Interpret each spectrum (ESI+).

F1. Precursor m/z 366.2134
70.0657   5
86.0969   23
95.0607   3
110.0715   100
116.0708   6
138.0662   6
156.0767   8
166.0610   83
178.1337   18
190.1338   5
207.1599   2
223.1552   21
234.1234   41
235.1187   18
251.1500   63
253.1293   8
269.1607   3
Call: [M+H]+ of C17H27N5O4; a weak lead is CC(C)CC(N)C(=O)NC(Cc1cnc[nH]1)C(=O)N1CCCC1C(=O)O or something close to it. (p = 0.53). Elutes at 18 s.
Peaks: 253.1293 C11H17N4O3+ | 251.1500 C12H19N4O2+ | 235.1187 C11H15N4O2+ | 234.1234 C12H16N3O2+ | 223.1552 C11H19N4O+ | 190.1338 C11H16N3+ | 178.1337 C10H16N3+ | 166.0610 C7H8N3O2+ | 156.0767 C6H10N3O2+ | 138.0662 C6H8N3O+ | 116.0708 C5H10NO2+ | 110.0715 C5H8N3+ | 86.0969 C5H12N+ | 70.0657 C4H8N+
Structure candidates for C17H27N5O4 [M+H]+, most likely first: CC(C)CC(N)C(=O)NC(Cc1cnc[nH]1)C(=O)N1CCCC1C(=O)O (0.39) | CCC(C)C(N)C(=O)NC(Cc1cnc[nH]1)C(=O)N1CCCC1C(=O)O (0.17) | not listed (0.44)

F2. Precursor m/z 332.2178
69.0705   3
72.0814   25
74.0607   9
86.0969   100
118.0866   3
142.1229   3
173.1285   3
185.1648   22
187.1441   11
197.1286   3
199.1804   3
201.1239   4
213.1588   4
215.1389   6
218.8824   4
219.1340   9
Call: Likely formula C15H29N3O5 ([M+H]+, ion C15H30N3O5+). Class: Polypeptides. (p = 0.96). Elutes at 25 s.
Peaks: 219.1340 C9H19N2O4+ | 215.1389 C10H19N2O3+ | 201.1239 C9H17N2O3+ | 187.1441 C9H19N2O2+ | 185.1648 C10H21N2O+ | 86.0969 C5H12N+ | 74.0607 C3H8NO+ | 72.0814 C4H10N+
Structure candidates for C15H29N3O5 [M+H]+, most likely first: Ile-Ile-Ser, CCC(C)C(N)C(=O)NC(C(=O)NC(CO)C(=O)O)C(C)CC (0.09) | Ile-Leu-Ser, CCC(C)C(N)C(=O)NC(CC(C)C)C(=O)NC(CO)C(=O)O (0.08) | Leu-Ile-Ser, CCC(C)C(NC(=O)C(N)CC(C)C)C(=O)NC(CO)C(=O)O (0.07) | Leu-Leu-Ser, CC(C)CC(N)C(=O)NC(CC(C)C)C(=O)NC(CO)C(=O)O (0.05) | not listed (0.71)

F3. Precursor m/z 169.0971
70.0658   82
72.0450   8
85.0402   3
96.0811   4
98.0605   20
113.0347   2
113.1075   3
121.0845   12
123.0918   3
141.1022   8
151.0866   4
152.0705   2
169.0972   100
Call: [M+H]+ of C8H12N2O2; a weak lead is Cyclo(-Ala-Pro), CC1N=C(O)C2CCCN2C1=O or something close to it. (p = 0.52). Elutes at 26 s.
Peaks: 169.0972 C8H13N2O2+ precursor | 151.0866 C8H11N2O+ loss of H2O | 141.1022 C7H13N2O+ loss of CO | 98.0605 C5H8NO+ loss of C3H5NO | 96.0811 C6H10N+ loss of C2H3NO2 | 72.0450 C3H6NO+ loss of C5H7NO | 70.0658 C4H8N+ loss of C4H5NO2
Structure candidates for C8H12N2O2 [M+H]+, most likely first: Cyclo(-Ala-Pro), CC1N=C(O)C2CCCN2C1=O (0.41) | not listed (0.59)

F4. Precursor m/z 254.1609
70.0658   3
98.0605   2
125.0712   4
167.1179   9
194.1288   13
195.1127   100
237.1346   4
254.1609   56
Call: [M+H]+ of C11H19N5O2; a weak lead is Verpacamide A, NC(N)=NCCCC1NC(=O)C2CCCN2C1=O or something close to it. (p = 0.60). Elutes at 22 s.
Peaks: 254.1609 C11H20N5O2+ precursor | 237.1346 C11H17N4O2+ loss of NH3 | 195.1127 C10H15N2O2+ loss of CH5N3 | 194.1288 C10H16N3O+ loss of CH4N2O | 167.1179 C9H15N2O+ loss of C2H5N3O
Structure candidates for C11H19N5O2 [M+H]+, most likely first: Verpacamide A, NC(N)=NCCCC1NC(=O)C2CCCN2C1=O (0.60) | not listed (0.40)

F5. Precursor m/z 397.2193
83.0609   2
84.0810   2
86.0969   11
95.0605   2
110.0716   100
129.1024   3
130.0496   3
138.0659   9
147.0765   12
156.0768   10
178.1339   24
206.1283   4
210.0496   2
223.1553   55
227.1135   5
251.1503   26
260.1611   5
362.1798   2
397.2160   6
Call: [M+H]+ of C17H28N6O5; a weak lead is CC(C)CC(NC(=O)C(N)Cc1cnc[nH]1)C(=O)NC(CCC(N)=O)C(=O)O or something close to it. (p = 0.51). Elutes at 21 s.
Peaks: 397.2160 C17H29N6O5+ precursor | 260.1611 C11H22N3O4+ | 251.1503 C12H19N4O2+ | 227.1135 C9H15N4O3+ | 178.1339 C10H16N3+ | 156.0768 C6H10N3O2+ | 147.0765 C5H11N2O3+ | 138.0659 C6H8N3O+ | 110.0716 C5H8N3+ | 86.0969 C5H12N+
Structure candidates for C17H28N6O5 [M+H]+, most likely first: CC(C)CC(NC(=O)C(N)Cc1cnc[nH]1)C(=O)NC(CCC(N)=O)C(=O)O (0.06) | CCC(C)C(NC(=O)C(N)Cc1cnc[nH]1)C(=O)NC(CCC(N)=O)C(=O)O (0.04) | not listed (0.90)

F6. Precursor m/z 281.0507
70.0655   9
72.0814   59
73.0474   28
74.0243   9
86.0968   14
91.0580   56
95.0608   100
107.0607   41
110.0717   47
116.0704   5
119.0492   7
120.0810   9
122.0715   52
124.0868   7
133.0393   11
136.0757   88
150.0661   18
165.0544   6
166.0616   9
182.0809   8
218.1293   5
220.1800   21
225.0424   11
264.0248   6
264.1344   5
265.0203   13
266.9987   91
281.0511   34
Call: Reads as metal adduct ion. A better scan would help confirm this. (p = 0.80). Elutes at 21 s.

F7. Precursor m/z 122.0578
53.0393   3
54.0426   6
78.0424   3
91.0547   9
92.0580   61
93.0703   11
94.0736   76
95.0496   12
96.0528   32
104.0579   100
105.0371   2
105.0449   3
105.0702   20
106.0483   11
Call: Reads as inorganic or metal-containing ion. A better scan would help confirm this. (p = 0.78). Elutes at 16 s.

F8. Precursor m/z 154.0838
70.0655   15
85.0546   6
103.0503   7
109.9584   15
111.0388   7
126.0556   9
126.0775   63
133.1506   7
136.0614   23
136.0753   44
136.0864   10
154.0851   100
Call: Composition C6H13NNaO2+; not identified further. Another ion of the same compound would help confirm this. Elutes at 19 s.

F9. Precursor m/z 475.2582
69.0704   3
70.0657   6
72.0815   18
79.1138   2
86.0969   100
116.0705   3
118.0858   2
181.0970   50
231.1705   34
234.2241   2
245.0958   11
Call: Ion formula probably C21H39N4O6S+. (p = 0.50). Elutes at 26 s.
Peaks: 231.1705 C11H23N2O3+ | 181.0970 C9H13N2O2+ | 86.0969 C5H12N+ | 72.0815 C4H10N+ | 70.0657 C4H8N+

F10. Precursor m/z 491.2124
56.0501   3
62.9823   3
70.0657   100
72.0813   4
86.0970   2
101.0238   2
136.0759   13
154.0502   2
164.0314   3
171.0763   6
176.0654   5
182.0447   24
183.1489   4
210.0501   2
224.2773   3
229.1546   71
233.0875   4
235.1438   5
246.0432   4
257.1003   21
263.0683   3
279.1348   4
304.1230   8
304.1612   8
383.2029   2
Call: Likely Cyclo(his-pro), O=C1C(Cc2cnc[nH]2)N=C(O)C2CCCN12 (C11H14N4O2, [2M+Na]+). Another ion of the same compound would help confirm this. (p = 0.79). Elutes at 18 s.
Peaks: 235.1438 C13H19N2O2+ | 229.1546 C11H21N2O3+ | 171.0763 C7H11N2O3+ | 136.0759 C8H10NO+ | 72.0813 C4H10N+ | 70.0657 C4H8N+ pyrrolinium (proline/pyrrolidine immonium)

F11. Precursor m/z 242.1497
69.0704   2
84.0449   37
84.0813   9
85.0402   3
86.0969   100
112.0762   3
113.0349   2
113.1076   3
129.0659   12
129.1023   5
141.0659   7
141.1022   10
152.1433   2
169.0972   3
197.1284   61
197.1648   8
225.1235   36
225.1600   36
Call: [M+H]+ of C11H19N3O3; a weak lead is CC(C)CC1NC(=O)C(CCC(N)=O)NC1=O or something close to it. (p = 0.61). Elutes at 26 s.
Peaks: 225.1235 C11H17N2O3+ loss of NH3 | 197.1284 C10H17N2O2+ loss of CH3NO | 141.1022 C7H13N2O+ | 141.0659 C6H9N2O2+ | 129.1023 C6H13N2O+ | 129.0659 C5H9N2O2+ | 86.0969 C5H12N+ | 84.0813 C5H10N+ | 84.0449 C4H6NO+
Structure candidates for C11H19N3O3 [M+H]+, most likely first: CC(C)CC1NC(=O)C(CCC(N)=O)NC1=O (0.61) | 3-(5-butan-2-yl-3,6-dioxopiperazin-2-yl)propanamide, CCC(C)C1NC(=O)C(CCC(N)=O)NC1=O (in silico) (0.03) | not listed (0.36)

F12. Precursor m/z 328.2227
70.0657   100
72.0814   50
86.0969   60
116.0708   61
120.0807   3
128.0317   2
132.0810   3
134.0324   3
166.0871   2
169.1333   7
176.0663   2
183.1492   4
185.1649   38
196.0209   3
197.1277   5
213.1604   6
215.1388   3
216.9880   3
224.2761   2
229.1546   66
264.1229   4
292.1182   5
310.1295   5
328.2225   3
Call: [M+H]+ of C16H29N3O4; a weak lead is Leu-Val-Pro, CC(C)CC(N)C(=O)NC(C(=O)N1CCCC1C(=O)O)C(C)C or something close to it. (p = 0.52). Elutes at 19 s.
Peaks: 328.2225 C16H30N3O4+ precursor | 229.1546 C11H21N2O3+ loss of C5H9NO | 213.1604 C11H21N2O2+ | 185.1649 C10H21N2O+ | 169.1333 C9H17N2O+ | 116.0708 C5H10NO2+ | 86.0969 C5H12N+ | 72.0814 C4H10N+ | 70.0657 C4H8N+
Structure candidates for C16H29N3O4 [M+H]+, most likely first: Ile-Val-Pro, CCC(C)C(N)C(=O)NC(C(=O)N1CCCC1C(=O)O)C(C)C (0.14) | Leu-Val-Pro, CC(C)CC(N)C(=O)NC(C(=O)N1CCCC1C(=O)O)C(C)C (0.06) | Val-Ile-Pro, CCC(C)C(NC(=O)C(N)C(C)C)C(=O)N1CCCC1C(=O)O (0.06) | not listed (0.74)

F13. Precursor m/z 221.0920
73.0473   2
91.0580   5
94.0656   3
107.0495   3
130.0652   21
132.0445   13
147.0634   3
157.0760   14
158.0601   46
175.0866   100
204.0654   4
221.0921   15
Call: Tentatively Oxindolylalanine, NC(CC1C(=O)Nc2ccccc21)C(=O)O (C11H12N2O3, [M+H]+). Class: Indoles and derivatives. (p = 0.64). Elutes at 26 s.
Peaks: 221.0921 C11H13N2O3+ precursor | 175.0866 C10H11N2O+ loss of CH2O2 | 158.0601 C10H8NO+ loss of CH5NO2 | 157.0760 C10H9N2+ loss of CH2O2 + H2O | 132.0445 C8H6NO+ loss of C3H7NO2 | 130.0652 C9H8N+ loss of C2H5NO3
Structure candidates for C11H12N2O3 [M+H]+, most likely first: Oxindolylalanine, NC(CC1C(=O)Nc2ccccc21)C(=O)O (0.64) | O=C(O)C1CC2c3ccccc3NOC2N1 (0.04) | 2-(3-amino-2-oxo-3,4-dihydro-1H-quinolin-4-yl)acetic acid, NC1C(=O)Nc2ccccc2C1CC(=O)O (0.04) | O=C(O)C1CC2(O)c3ccccc3NC2N1 (0.03) | not listed (0.25)

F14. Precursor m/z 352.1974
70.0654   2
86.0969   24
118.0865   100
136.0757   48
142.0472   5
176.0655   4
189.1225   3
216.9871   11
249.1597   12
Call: Small ions: 136.0757 C8H10NO+, 118.0865 C5H12NO2+, 86.0969 C5H12N+. No confident formula. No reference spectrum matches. Elutes at 19 s.

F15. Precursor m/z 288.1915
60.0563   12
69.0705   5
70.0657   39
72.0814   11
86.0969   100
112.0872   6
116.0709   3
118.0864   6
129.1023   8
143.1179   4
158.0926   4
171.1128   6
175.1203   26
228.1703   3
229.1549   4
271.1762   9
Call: Ion formula probably C13H26N3O4+. The call may need more than this one scan. (p = 0.65). Elutes at 19 s.
Peaks: 229.1549 C11H21N2O3+ loss of C2H5NO | 171.1128 C8H15N2O2+ | 143.1179 C7H15N2O+ | 129.1023 C6H13N2O+ | 118.0864 C5H12NO2+ | 112.0872 C5H10N3+ | 86.0969 C5H12N+ | 72.0814 C4H10N+ | 70.0657 C4H8N+ | 69.0705 C5H9+

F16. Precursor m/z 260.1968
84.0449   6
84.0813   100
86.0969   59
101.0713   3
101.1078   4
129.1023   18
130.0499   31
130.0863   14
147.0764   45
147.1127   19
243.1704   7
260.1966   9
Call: [M+H]+ of C12H25N3O3; probably H-Lys-Leu-OH, CC(C)CC(NC(=O)C(N)CCCCN)C(=O)O or a near isomer. (p = 0.76). Elutes at 19 s.
Peaks: 260.1966 C12H26N3O3+ precursor | 243.1704 C12H23N2O3+ loss of NH3 | 147.1127 C6H15N2O2+ | 147.0764 C5H11N2O3+ | 130.0863 C6H12NO2+ | 130.0499 C5H8NO3+ | 129.1023 C6H13N2O+ | 101.1078 C5H13N2+ | 86.0969 C5H12N+ | 84.0813 C5H10N+ | 84.0449 C4H6NO+
Structure candidates for C12H25N3O3 [M+H]+, most likely first: Lysyl-Isoleucine, CCC(C)C(NC(=O)C(N)CCCCN)C(=O)O (0.09) | isoleucyl-lysine, CCC(C)C(N)C(=O)NC(CCCCN)C(=O)O (0.05) | H-Lys-Leu-OH, CC(C)CC(NC(=O)C(N)CCCCN)C(=O)O (0.05) | 6-amino-2-(2-aminohexanoylamino)hexanoic acid, CCCCC(N)C(=O)NC(CCCCN)C(=O)O (0.03) | not listed (0.78)

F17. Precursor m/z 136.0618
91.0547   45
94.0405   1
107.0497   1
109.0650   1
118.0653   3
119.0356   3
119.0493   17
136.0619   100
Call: Composition C5H6N5+; not identified further. Elutes at 21 s.

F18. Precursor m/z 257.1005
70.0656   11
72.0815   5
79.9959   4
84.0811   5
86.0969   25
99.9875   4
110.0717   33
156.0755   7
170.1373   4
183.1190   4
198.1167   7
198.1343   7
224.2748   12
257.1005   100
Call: Likely Cyclo(his-pro), O=C1C(Cc2cnc[nH]2)N=C(O)C2CCCN12 (C11H14N4O2, [M+Na]+). Another ion of the same compound would help confirm this. (p = 0.81). Elutes at 21 s.
Peaks: 257.1005 C11H14N4NaO2+ precursor | 110.0717 C5H8N3+ histidine immonium | 86.0969 C5H12N+ | 84.0811 C5H10N+ | 72.0815 C4H10N+ | 70.0656 C4H8N+ pyrrolinium (proline/pyrrolidine immonium)

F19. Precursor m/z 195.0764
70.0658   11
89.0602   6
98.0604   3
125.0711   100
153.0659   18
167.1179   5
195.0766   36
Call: [M+H-H2O]+ of C9H12N2O4; a weak lead is O=C(O)CC1NC(=O)C2CCCN2C1=O or something close to it. (p = 0.60). Elutes at 23 s.
Peaks: 195.0766 C9H11N2O3+ precursor | 153.0659 C7H9N2O2+ loss of C2H2O | 125.0711 C6H9N2O+ loss of C3H2O2 | 70.0658 C4H8N+
Structure candidates for C9H12N2O4 [M+H-H2O]+, most likely first: O=C(O)CC1NC(=O)C2CCCN2C1=O (0.60) | not listed (0.40)

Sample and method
Organisms in the study include: Botrytis cinerea, Bacillus subtilis
Acquired on: Q Exactive HF
Study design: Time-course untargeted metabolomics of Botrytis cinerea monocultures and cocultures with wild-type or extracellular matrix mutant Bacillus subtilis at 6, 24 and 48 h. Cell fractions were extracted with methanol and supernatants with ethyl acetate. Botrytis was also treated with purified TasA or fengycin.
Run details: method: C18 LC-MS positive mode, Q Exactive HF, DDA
Data set: Botrytis-Bacillus - Interaction
Tags: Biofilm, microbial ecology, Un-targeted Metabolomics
